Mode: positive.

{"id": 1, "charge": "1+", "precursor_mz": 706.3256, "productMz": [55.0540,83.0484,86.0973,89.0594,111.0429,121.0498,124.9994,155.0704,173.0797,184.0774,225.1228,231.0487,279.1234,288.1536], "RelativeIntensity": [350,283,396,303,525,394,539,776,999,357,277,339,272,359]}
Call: Small ions: 155.0704 C8H11O3+, 89.0594 C4H9O2+, 86.0973 C5H12N+, 55.0540 C4H7+. Retention 1.3 min.

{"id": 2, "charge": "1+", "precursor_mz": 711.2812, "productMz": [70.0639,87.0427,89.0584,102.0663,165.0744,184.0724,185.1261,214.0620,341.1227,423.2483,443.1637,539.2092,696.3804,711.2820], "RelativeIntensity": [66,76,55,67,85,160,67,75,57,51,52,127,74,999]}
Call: No confident match or formula. Retention 1.3 min.

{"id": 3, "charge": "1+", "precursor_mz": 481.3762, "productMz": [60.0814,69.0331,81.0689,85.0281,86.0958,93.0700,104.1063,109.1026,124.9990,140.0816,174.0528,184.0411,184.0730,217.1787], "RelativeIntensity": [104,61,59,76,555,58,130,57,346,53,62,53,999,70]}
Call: Ion formula probably C24H54N2O5P+. A better scan would help confirm this. Retention 1.0 min.

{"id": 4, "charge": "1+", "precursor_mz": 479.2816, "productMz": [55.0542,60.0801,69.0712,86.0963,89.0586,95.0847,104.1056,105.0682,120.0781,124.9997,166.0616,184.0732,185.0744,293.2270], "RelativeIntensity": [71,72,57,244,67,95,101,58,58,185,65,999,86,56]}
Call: Small ions: 95.0847 C7H11+, 86.0963 C5H12N+, 60.0801 C3H10N+, 55.0542 C4H7+. Retention 0.9 min.

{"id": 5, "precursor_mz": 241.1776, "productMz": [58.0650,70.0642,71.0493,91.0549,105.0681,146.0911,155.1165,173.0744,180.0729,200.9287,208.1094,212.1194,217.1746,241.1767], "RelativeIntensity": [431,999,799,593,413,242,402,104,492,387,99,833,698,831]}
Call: Unknown. Retention 1.2 min.

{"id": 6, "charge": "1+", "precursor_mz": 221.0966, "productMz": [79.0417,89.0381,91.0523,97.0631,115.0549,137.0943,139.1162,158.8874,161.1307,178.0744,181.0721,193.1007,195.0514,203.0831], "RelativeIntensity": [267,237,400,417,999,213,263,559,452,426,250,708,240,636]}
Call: Losses from the precursor: CO to 193.1007. Main product ions: 193.1007 C15H13+, 115.0549 C9H7+. Likely formula C16H12O ([M+H]+, ion C16H13O+). Much of the strong signal is not assigned to this ion. Retention 1.4 min.

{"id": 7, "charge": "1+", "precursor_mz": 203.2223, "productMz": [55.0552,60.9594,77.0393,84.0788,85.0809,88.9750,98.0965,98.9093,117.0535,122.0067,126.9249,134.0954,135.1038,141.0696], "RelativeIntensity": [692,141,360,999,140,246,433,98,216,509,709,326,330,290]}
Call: No confident match or formula. Retention 1.5 min.

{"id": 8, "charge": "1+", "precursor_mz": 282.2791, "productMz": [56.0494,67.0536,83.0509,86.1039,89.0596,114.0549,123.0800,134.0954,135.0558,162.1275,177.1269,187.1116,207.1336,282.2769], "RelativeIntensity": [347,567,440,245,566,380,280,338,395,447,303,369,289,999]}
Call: Small ions: 67.0536 C5H7+, 56.0494 C3H6N+. Retention 1.0 min.

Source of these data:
Source: Tunicata
Mass spectrometer: 6545 Q-TOF LC/MS
Preparation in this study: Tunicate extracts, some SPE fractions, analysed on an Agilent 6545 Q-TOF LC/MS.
Method: Agilent 6545 Q-TOF LC/MS
Material: tunicate
Data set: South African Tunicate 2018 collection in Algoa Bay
